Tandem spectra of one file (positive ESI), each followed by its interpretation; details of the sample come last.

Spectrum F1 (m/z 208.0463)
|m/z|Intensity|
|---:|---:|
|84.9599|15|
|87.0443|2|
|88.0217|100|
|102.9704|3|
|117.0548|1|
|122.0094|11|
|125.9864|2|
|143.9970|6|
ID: No confident formula. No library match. It comes off at 7.5 min.

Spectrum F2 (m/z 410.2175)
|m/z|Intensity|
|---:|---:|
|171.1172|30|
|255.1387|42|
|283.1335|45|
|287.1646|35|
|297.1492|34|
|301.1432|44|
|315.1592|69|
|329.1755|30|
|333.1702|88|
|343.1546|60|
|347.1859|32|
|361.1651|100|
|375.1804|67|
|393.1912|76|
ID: By mass alone: 171.1172 C13H15+. No confident formula. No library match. It comes off at 8.8 min.

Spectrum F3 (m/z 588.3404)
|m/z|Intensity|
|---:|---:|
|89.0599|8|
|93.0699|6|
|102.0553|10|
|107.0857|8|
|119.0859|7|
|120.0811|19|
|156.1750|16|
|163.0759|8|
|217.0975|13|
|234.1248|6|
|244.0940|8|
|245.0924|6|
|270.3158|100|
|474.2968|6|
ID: By mass alone: 156.1750 C10H22N+, 120.0811 C8H10N+, 119.0859 C9H11+, 107.0857 C8H11+, 102.0553 C4H8NO2+, 93.0699 C7H9+, 89.0599 C4H9O2+. No confident formula. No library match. It comes off at 9.7 min.

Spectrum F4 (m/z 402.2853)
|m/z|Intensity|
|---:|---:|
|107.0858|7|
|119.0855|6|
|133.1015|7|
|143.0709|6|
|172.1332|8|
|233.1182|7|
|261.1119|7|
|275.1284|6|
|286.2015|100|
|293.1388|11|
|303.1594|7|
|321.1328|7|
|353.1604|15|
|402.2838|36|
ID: By mass alone: 143.0709 C7H11O3+, 133.1015 C10H13+, 119.0855 C9H11+, 107.0858 C8H11+. No confident formula. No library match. It comes off at 9.5 min.

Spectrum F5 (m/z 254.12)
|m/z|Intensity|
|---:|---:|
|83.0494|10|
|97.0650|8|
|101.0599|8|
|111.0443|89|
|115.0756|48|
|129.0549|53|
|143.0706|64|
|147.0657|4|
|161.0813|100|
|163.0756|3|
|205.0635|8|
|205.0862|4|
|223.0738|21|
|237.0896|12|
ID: By mass alone: 115.0756 C6H11O2+, 111.0443 C6H7O2+, 101.0599 C5H9O2+, 97.0650 C6H9O+, 83.0494 C5H7O+. No confident formula. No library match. It comes off at 8.7 min.

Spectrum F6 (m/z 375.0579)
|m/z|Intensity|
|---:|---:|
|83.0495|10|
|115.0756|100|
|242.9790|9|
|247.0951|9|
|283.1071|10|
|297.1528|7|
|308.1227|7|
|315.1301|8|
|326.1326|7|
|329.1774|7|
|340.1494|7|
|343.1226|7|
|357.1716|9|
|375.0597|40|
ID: By mass alone: 115.0756 C6H11O2+, 83.0495 C5H7O+. No confident formula. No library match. It comes off at 6.5 min.

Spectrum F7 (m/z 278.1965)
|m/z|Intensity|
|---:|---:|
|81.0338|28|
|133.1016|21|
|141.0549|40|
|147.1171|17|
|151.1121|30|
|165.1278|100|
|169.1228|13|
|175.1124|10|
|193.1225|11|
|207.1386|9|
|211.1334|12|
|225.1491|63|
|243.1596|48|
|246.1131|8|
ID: No confident formula. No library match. It comes off at 6.7 min.

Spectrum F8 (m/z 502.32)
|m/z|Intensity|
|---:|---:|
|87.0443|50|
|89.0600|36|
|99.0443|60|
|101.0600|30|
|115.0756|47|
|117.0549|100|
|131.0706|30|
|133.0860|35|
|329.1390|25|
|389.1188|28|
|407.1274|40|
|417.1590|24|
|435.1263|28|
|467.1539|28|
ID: By mass alone: 131.0706 C6H11O3+, 117.0549 C5H9O3+, 115.0756 C6H11O2+, 101.0600 C5H9O2+, 99.0443 C5H7O2+, 89.0600 C4H9O2+, 87.0443 C4H7O2+. No confident formula. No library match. It comes off at 5.8 min.

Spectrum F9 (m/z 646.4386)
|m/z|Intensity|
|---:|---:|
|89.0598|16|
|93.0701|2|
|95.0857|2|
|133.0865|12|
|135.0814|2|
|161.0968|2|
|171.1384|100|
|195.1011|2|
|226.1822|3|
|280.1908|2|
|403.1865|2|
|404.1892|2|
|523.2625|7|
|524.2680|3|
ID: By mass alone: 171.1384 C10H19O2+, 133.0865 C6H13O3+, 89.0598 C4H9O2+. No confident formula. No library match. It comes off at 9.1 min.

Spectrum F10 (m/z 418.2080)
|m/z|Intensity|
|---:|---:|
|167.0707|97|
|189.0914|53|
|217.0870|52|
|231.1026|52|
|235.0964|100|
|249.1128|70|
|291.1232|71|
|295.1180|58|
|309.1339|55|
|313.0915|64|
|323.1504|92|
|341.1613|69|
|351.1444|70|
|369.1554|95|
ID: Reads as metal adduct ion. Estimated probability 0.66. It comes off at 7.7 min.

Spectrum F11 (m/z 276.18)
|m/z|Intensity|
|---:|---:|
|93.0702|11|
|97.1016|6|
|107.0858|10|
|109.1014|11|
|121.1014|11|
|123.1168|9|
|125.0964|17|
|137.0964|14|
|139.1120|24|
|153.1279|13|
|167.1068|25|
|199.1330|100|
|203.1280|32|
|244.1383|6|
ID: By mass alone: 153.1279 C10H17O+, 139.1120 C9H15O+, 125.0964 C8H13O+, 123.1168 C9H15+, 121.1014 C9H13+, 109.1014 C8H13+, 107.0858 C8H11+, 97.1016 C7H13+, 93.0702 C7H9+. No confident formula. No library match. It comes off at 9.3 min.

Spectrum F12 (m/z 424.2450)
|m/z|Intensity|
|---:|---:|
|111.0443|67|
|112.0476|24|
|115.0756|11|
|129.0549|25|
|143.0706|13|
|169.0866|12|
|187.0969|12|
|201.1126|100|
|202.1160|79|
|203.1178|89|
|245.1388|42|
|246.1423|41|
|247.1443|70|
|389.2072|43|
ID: By mass alone: 143.0706 C7H11O3+, 129.0549 C6H9O3+, 115.0756 C6H11O2+, 111.0443 C6H7O2+. No confident formula. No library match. It comes off at 8.1 min.

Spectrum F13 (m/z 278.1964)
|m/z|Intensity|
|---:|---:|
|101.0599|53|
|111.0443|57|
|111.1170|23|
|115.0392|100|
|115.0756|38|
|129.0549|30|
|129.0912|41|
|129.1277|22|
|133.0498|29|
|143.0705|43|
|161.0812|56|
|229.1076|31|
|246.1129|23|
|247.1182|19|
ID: By mass alone: 129.1277 C8H17O+, 129.0912 C7H13O2+, 115.0756 C6H11O2+, 111.1170 C8H15+, 101.0599 C5H9O2+. No confident formula. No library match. It comes off at 7.6 min.

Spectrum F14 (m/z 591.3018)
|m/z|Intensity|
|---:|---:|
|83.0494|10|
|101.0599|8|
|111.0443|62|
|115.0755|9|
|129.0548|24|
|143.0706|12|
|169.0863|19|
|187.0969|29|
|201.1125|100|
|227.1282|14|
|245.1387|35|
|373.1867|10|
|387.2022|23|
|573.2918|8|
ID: By mass alone: 143.0706 C7H11O3+, 129.0548 C6H9O3+, 115.0755 C6H11O2+, 111.0443 C6H7O2+, 101.0599 C5H9O2+, 83.0494 C5H7O+. No confident formula. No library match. It comes off at 9.6 min.

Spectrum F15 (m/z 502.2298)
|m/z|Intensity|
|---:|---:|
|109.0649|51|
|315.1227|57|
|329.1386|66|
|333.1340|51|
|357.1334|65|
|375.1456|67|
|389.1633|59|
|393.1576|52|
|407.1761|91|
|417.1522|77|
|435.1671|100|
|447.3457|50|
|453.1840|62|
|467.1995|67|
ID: Reads as calcium adduct ion (CaC18H39N4O8Na+). Estimated probability 0.50. It comes off at 6.7 min.

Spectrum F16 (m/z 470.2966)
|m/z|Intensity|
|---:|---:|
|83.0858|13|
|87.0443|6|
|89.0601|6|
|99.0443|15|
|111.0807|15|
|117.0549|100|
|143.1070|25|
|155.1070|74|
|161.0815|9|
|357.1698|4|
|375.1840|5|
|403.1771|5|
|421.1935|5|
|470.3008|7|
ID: By mass alone: 155.1070 C9H15O2+, 143.1070 C8H15O2+, 117.0549 C5H9O3+, 111.0807 C7H11O+, 99.0443 C5H7O2+, 89.0601 C4H9O2+, 87.0443 C4H7O2+, 83.0858 C6H11+. No confident formula. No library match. It comes off at 8.1 min.

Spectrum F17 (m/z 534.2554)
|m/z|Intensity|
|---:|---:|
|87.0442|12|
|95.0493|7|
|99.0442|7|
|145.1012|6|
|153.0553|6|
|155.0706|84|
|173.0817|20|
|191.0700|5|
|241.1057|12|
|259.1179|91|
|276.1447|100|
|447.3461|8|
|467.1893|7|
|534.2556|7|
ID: By mass alone: 155.0706 C8H11O3+, 153.0553 C8H9O3+, 145.1012 C11H13+, 99.0442 C5H7O2+, 95.0493 C6H7O+, 87.0442 C4H7O2+. No confident formula. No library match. It comes off at 6.9 min.

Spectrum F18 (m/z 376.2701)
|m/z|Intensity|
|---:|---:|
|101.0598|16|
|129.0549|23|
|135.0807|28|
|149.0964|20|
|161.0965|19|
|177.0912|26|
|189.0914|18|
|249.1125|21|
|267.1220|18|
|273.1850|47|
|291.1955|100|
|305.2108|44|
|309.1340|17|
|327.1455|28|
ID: By mass alone: 149.0964 C10H13O+, 135.0807 C9H11O+, 129.0549 C6H9O3+. No confident formula. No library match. It comes off at 7.8 min.

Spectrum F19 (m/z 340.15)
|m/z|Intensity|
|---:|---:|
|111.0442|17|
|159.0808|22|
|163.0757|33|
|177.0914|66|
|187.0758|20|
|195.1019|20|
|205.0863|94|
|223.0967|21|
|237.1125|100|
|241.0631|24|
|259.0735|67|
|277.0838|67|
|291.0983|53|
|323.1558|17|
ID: By mass alone: 111.0442 C6H7O2+. No confident formula. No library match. It comes off at 7.0 min.

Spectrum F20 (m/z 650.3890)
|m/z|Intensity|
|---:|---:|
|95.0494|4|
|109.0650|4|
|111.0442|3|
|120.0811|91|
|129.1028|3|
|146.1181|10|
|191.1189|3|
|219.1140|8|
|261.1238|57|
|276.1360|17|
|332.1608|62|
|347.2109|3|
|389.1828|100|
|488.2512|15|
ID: By mass alone: 146.1181 C7H16NO2+, 120.0811 C8H10N+. No confident formula. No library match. It comes off at 7.4 min.

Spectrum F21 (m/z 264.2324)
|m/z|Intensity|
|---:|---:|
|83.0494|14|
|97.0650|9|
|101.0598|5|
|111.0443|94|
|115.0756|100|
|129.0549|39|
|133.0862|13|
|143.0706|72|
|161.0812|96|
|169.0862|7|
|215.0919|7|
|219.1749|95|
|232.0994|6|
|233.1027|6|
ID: By mass alone: 97.0650 C6H9O+, 83.0494 C5H7O+. No confident formula. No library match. It comes off at 7.3 min.

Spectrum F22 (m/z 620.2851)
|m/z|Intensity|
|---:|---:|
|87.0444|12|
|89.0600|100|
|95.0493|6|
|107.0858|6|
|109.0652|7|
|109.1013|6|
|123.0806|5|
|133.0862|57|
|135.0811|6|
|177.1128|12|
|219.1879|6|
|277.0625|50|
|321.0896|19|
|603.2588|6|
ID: By mass alone: 135.0811 C9H11O+, 133.0862 C6H13O3+, 109.1013 C8H13+, 109.0652 C7H9O+, 107.0858 C8H11+, 95.0493 C6H7O+, 89.0600 C4H9O2+, 87.0444 C4H7O2+. No confident formula. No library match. It comes off at 8.2 min.

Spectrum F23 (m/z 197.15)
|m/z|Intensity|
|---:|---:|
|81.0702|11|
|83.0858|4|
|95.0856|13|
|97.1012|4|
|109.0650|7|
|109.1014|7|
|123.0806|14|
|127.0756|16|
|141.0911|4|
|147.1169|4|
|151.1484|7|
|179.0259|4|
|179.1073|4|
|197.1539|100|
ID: No confident formula. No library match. It comes off at 9.6 min.

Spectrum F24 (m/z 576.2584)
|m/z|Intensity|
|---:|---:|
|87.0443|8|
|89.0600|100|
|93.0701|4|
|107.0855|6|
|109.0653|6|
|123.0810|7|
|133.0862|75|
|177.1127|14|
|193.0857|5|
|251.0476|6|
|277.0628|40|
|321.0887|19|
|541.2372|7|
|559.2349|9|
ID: By mass alone: 133.0862 C6H13O3+, 123.0810 C8H11O+, 109.0653 C7H9O+, 107.0855 C8H11+, 89.0600 C4H9O2+, 87.0443 C4H7O2+. No confident formula. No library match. It comes off at 8.1 min.

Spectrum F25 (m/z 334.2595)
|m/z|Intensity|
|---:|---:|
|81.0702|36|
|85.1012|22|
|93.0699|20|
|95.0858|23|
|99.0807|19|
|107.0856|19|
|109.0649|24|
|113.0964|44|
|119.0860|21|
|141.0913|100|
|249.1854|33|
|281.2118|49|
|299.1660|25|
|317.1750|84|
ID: By mass alone: 119.0860 C9H11+, 113.0964 C7H13O+, 107.0856 C8H11+, 99.0807 C6H11O+, 95.0858 C7H11+, 93.0699 C7H9+, 85.1012 C6H13+, 81.0702 C6H9+. No confident formula. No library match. It comes off at 9.4 min.

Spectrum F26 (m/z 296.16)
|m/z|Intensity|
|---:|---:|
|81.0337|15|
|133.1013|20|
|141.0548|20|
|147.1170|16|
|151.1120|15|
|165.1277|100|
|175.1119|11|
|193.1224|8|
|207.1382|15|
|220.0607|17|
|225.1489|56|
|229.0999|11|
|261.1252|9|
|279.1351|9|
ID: By mass alone: 151.1120 C10H15O+, 133.1013 C10H13+, 81.0337 C5H5O+. No confident formula. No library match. It comes off at 9.4 min.

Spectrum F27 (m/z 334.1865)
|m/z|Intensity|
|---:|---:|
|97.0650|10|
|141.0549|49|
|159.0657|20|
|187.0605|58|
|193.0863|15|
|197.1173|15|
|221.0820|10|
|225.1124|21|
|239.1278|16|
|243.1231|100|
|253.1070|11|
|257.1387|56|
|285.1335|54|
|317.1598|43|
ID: By mass alone: 141.0549 C7H9O3+, 97.0650 C6H9O+. No confident formula. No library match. It comes off at 7.7 min.

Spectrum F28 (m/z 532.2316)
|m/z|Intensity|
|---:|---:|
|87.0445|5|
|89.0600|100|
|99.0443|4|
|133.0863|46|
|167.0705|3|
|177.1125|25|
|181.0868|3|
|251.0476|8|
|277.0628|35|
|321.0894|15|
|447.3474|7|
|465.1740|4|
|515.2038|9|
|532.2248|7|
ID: By mass alone: 133.0863 C6H13O3+, 89.0600 C4H9O2+, 87.0445 C4H7O2+. No confident formula. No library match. It comes off at 8.1 min.

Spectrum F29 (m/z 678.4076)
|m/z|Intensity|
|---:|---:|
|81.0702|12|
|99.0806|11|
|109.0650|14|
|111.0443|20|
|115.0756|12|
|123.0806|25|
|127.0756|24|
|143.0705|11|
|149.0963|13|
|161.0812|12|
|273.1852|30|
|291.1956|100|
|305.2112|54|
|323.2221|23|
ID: By mass alone: 143.0705 C7H11O3+, 127.0756 C7H11O2+, 115.0756 C6H11O2+, 111.0443 C6H7O2+, 109.0650 C7H9O+, 99.0806 C6H11O+, 81.0702 C6H9+. No confident formula. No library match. It comes off at 9.9 min.

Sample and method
Source given for the study: environmental samples
Instrument: Q Exactive
Extract: solid-phase extraction (PPL)
Setting: coral reef, Moorea
Material: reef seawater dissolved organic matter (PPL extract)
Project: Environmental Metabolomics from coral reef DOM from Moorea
